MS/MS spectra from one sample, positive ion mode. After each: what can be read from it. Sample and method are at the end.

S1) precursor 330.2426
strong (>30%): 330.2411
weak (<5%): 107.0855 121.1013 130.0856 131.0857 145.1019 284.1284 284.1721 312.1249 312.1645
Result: By mass alone: 130.0856 C6H12NO2+, 107.0855 C8H11+. Observed at 5.7 min.

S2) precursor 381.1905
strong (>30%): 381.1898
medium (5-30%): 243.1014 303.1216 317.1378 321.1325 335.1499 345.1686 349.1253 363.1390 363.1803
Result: Likely formula C20H28O7 ([M+H]+, ion C20H29O7+). Estimated probability 0.75. Observed at 5.7 min.
Assigned peaks: 381.1898 precursor; 345.1686 C20H25O5+; 321.1325 C17H21O6+; 317.1378 C18H21O5+; 303.1216 C17H19O5+

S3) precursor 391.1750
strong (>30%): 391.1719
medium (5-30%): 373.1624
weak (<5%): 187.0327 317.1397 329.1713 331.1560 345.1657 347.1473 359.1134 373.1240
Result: Composition C21H27O7+; not identified further. Observed at 5.8 min.

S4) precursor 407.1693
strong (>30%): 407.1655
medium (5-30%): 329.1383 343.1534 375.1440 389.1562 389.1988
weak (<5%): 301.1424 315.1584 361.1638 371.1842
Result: Neutral losses: CH2O2 to 361.1638. Observed at 5.8 min.

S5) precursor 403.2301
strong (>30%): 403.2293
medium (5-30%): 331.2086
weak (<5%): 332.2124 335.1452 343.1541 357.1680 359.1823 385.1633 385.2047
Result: Composition C18H36NaO8+; not identified further. A better scan would help confirm this. Estimated probability 0.93. Observed at 5.8 min.
Assigned peaks: 403.2293 precursor; 331.2086 C15H32NaO6+

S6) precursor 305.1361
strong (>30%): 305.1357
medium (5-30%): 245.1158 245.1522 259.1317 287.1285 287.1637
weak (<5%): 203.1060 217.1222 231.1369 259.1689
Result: Likely formula C15H22O5 ([M+Na]+, ion C15H22NaO5+). Estimated probability 0.73. Observed at 5.8 min.
Assigned peaks: 305.1357 precursor; 245.1158 C15H17O3+; 231.1369 C15H19O2+; 217.1222 C14H17O2+; 203.1060 C13H15O2+

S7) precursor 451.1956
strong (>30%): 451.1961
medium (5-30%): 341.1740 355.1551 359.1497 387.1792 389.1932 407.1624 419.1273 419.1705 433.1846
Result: Composition C23H31O9+; not identified further. Observed at 5.9 min.

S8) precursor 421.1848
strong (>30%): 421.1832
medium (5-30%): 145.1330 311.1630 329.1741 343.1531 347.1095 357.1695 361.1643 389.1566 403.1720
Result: Likely formula C22H28O8 ([M+H]+, ion C22H29O8+). Estimated probability 0.84. Observed at 6.0 min.
Assigned peaks: 421.1832 precursor; 343.1531 C20H23O5+; 329.1741 C20H25O4+; 311.1630 C20H23O3+

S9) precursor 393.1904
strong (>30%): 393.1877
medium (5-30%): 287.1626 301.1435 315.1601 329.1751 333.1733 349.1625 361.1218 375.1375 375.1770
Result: Composition C21H29O7+; not identified further. A better scan would help confirm this. Observed at 6.0 min.

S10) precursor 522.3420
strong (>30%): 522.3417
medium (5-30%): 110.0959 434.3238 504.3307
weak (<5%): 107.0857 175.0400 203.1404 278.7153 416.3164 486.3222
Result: Ion formula probably C29H48NO7+. This ion alone may not settle the call. Estimated probability 0.57. Observed at 6.0 min.
Assigned peaks: 522.3417 precursor; 504.3307 C29H46NO6+; 434.3238 C26H44NO4+; 110.0959 C7H12N+; 107.0857 C8H11+

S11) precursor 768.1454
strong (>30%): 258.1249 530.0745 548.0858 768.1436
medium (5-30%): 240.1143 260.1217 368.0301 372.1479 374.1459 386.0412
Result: No confident match or formula. Observed at 6.1 min.

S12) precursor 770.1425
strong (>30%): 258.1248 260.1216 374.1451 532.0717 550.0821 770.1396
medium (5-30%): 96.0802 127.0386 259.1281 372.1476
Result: By mass alone: 127.0386 C6H7O3+, 96.0802 C6H10N+. Observed at 6.1 min.

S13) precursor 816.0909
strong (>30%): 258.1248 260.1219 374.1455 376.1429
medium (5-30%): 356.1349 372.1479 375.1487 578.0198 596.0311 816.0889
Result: Unassigned. Observed at 6.2 min.

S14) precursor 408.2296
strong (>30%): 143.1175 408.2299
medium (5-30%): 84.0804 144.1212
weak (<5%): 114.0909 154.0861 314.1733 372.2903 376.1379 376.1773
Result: By mass alone: 154.0861 C8H12NO2+, 143.1175 C7H15N2O+, 114.0909 C6H12NO+, 84.0804 C5H10N+. Observed at 6.2 min.

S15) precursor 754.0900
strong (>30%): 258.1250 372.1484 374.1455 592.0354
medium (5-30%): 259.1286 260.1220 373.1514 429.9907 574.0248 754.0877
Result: Neutral losses: C6H10O5 to 592.0354, C6H12O6 to 574.0248. Observed at 6.2 min.

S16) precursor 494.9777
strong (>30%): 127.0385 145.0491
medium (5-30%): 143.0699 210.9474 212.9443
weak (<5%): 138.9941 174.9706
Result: By mass alone: 145.0491 C6H9O4+, 143.0699 C7H11O3+, 127.0385 C6H7O3+. Observed at 6.2 min.

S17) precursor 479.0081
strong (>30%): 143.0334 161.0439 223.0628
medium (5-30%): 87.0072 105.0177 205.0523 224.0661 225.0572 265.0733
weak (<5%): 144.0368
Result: By mass alone: 161.0439 C6H9O5+, 143.0334 C6H7O4+, 105.0177 C3H5O4+, 87.0072 C3H3O3+. Observed at 6.2 min.

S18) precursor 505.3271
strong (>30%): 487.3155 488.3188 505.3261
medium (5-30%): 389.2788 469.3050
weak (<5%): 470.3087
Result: Likely formula C28H44N2O6 ([M+H]+, ion C28H45N2O6+). Estimated probability 0.76. Observed at 6.2 min.
Assigned peaks: 505.3261 precursor; 487.3155 C28H43N2O5+; 469.3050 C28H41N2O4+; 389.2788 C23H37N2O3+

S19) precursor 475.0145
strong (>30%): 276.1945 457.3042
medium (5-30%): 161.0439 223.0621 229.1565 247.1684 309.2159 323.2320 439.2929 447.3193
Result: Likely metal adduct ion. A better scan would help confirm this. Estimated probability 0.72. Observed at 6.2 min.

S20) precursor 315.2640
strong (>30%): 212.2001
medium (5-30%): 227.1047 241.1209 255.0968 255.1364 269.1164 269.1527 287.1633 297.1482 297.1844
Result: [M+H]+ of C17H34N2O3; best candidate, uncertain: 2-[3-(decanoylamino)propyl-dimethylazaniumyl]acetate, CCCCCCCCCC(=O)NCCC[N+](C)(C)CC(=O)[O-]. Estimated probability 0.68. Observed at 6.2 min.
Assigned peaks: 212.2001 C13H26NO+
Possible structures for C17H34N2O3 [M+H]+ (probability): 2-[3-(decanoylamino)propyl-dimethylazaniumyl]acetate, CCCCCCCCCC(=O)NCCC[N+](C)(C)CC(=O)[O-] 68%; something else 32%

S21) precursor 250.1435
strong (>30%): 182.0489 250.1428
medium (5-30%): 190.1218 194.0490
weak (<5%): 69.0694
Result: Composition C14H20NO3+; not identified further. A better scan would help confirm this. Observed at 6.3 min.

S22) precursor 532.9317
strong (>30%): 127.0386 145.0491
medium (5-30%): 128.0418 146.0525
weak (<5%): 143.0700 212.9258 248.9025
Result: By mass alone: 145.0491 C6H9O4+, 127.0386 C6H7O3+. Observed at 6.3 min.

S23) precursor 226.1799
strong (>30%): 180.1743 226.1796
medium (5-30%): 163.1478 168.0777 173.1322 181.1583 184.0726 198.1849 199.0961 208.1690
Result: Neutral losses: H2O to 208.1690, CO to 198.1849, CH3NO to 181.1583, CH2O2 to 180.1743. By mass alone: 163.1478 C12H19+. Observed at 6.4 min.

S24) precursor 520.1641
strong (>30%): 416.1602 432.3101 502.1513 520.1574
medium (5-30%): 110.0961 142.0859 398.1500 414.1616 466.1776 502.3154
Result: Neutral losses: H2O to 502.1513. By mass alone: 142.0859 C7H12NO2+, 110.0961 C7H12N+. Observed at 6.4 min.

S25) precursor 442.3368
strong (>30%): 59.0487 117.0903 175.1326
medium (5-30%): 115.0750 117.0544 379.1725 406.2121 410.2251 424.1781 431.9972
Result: [M+NH4]+ of C21H44O8, probably PPG (7), CC(O)COC(C)COC(C)COC(C)COC(C)COC(C)COC(C)CO. Class: Organooxygen compounds. Estimated probability 0.83. Observed at 6.5 min.
Assigned peaks: 175.1326 C9H19O3+; 117.0903 C6H13O2+; 117.0544 C5H9O3+; 115.0750 C6H11O2+; 59.0487 C3H7O+
Possible structures for C21H44O8 [M+NH4]+ (probability): PPG (7), CC(O)COC(C)COC(C)COC(C)COC(C)COC(C)COC(C)CO 83%; something else 17%

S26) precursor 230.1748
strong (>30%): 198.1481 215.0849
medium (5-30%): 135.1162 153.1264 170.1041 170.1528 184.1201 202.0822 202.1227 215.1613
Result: Likely formula C12H23NO3 ([M+H]+, ion C12H24NO3+). A better scan would help confirm this. Estimated probability 0.73. Observed at 6.5 min.
Assigned peaks: 198.1481 C11H20NO2+; 170.1528 C10H20NO+; 153.1264 C10H17O+; 135.1162 C10H15+

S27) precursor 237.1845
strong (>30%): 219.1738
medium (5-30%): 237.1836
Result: [M+H]+ of C15H24O2; best candidate, uncertain: CC1=CC2C(CC1=O)C(C)CC(O)C2C(C)C. Estimated probability 0.54. Observed at 6.5 min.
Assigned peaks: 237.1836 precursor; 219.1738 C15H23O+
Possible structures for C15H24O2 [M+H]+ (probability): CC1=CC2C(CC1=O)C(C)CC(O)C2C(C)C 54%; CC1CCCC2=CC(=O)C(C(C)(C)O)CC21C 3%; 10alpha-hydroxyamorph-4-en-3-one, CC1=CC2C(C(C)C)CCC(C)(O)C2CC1=O 3%; something else 40%

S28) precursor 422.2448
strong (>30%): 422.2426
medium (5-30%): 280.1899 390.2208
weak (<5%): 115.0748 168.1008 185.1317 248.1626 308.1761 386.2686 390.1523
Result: By mass alone: 115.0748 C6H11O2+. Observed at 6.6 min.

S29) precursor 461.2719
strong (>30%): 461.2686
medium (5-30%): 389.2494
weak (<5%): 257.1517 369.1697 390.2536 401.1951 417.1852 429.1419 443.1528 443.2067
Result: Likely formula C21H42O9 ([M+Na]+, ion C21H42NaO9+). A better scan would help confirm this. Estimated probability 0.92. Observed at 6.6 min.
Assigned peaks: 461.2686 precursor; 389.2494 C18H38NaO7+
Possible structures for C21H42O9 [M+Na]+ (probability): CCCCCCOCCOCCOCCOCCOCCOCCOCCC(=O)O 42%; CC(O)COC(C)COC(C)COC(C)COC(C)COC(C)COCCC(=O)O 6%; something else 52%

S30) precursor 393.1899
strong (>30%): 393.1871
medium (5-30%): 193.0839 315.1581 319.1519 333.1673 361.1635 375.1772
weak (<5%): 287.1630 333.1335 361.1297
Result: Likely formula C21H28O7 ([M+H]+, ion C21H29O7+). Estimated probability 0.84. Observed at 6.6 min.
Assigned peaks: 393.1871 precursor; 361.1635 C20H25O6+; 333.1673 C19H25O5+; 319.1519 C18H23O5+; 315.1581 C19H23O4+; 287.1630 C18H23O3+
Possible structures for C21H28O7 [M+H]+ (probability): COC1=C(C)C2CC(=O)OC3C(O)C4C(C)CC(O)C(=O)C4(C)C(C1=O)C23C 4%; COC1=CC(=O)C2CC3OC(=O)CC4C(C)C(OC)C(O)C(C2(C)C1=O)C34C 4%; Picrasin G, COC1=C(C)C2(O)CC(=O)OC3CC4C(C)CC(O)C(=O)C4(C)C(C1=O)C32C 4%; something else 88%

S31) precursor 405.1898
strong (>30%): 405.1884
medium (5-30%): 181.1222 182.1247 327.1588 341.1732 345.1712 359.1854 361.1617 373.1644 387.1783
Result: Ion formula probably C22H29O7+. Observed at 6.6 min.

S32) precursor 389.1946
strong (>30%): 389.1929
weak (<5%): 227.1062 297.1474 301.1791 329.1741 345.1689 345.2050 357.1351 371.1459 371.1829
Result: [M+H]+ of C22H28O6; best candidate, uncertain: Quassin, COC1=CC(C)C2CC3OC(=O)CC4C(C)=C(OC)C(=O)C(C2(C)C1=O)C34C. A better scan would help confirm this. Estimated probability 0.64. Observed at 6.6 min.
Assigned peaks: 389.1929 precursor; 371.1829 C22H27O5+; 345.2050 C21H29O4+; 345.1689 C20H25O5+; 329.1741 C20H25O4+; 301.1791 C19H25O3+; 297.1474 C19H21O3+; 227.1062 C15H15O2+
Possible structures for C22H28O6 [M+H]+ (probability): Quassin, COC1=CC(C)C2CC3OC(=O)CC4C(C)=C(OC)C(=O)C(C2(C)C1=O)C34C 64%; COC1=CC(C)C2CC3OC(=O)C=C4C(C)C5OCOC5C(C43C)C2(C)C1=O 4%; CCOC1C2(C(C)C)OC2C2OC23C2(C)CCC4=C(COC4=O)C2CC2OC213 4%; COC1(C)C2(C(C)C)OC2C2OC23C2(C)CCC4=C(COC4=O)C2CC2OC213 3%; something else 25%

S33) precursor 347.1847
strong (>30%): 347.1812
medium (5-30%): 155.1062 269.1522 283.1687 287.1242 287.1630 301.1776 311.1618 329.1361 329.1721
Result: Neutral losses: H2O to 329.1721, 2 H2O to 311.1618, CH2O2 to 301.1776, C2H4O2 to 287.1630. By mass alone: 155.1062 C9H15O2+. Observed at 6.6 min.

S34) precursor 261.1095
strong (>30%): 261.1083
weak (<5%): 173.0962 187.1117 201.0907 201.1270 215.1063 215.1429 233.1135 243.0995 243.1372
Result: Ion formula probably C13H18NaO4+. A better scan would help confirm this. Observed at 6.6 min.

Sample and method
Source given for the study: environmental samples
Instrument: LTQ Orbitrap Elite
Study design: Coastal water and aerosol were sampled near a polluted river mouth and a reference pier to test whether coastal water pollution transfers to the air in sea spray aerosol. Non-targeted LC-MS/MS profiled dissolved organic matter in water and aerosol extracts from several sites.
Run details: material: seawater or river water; setting: pier ocean water; extract: PPL solid-phase extraction; method: LC-MS/MS positive mode, LTQ Orbitrap Elite; latitude and longitude as deposited: 32.87 N, 117.26 W
Data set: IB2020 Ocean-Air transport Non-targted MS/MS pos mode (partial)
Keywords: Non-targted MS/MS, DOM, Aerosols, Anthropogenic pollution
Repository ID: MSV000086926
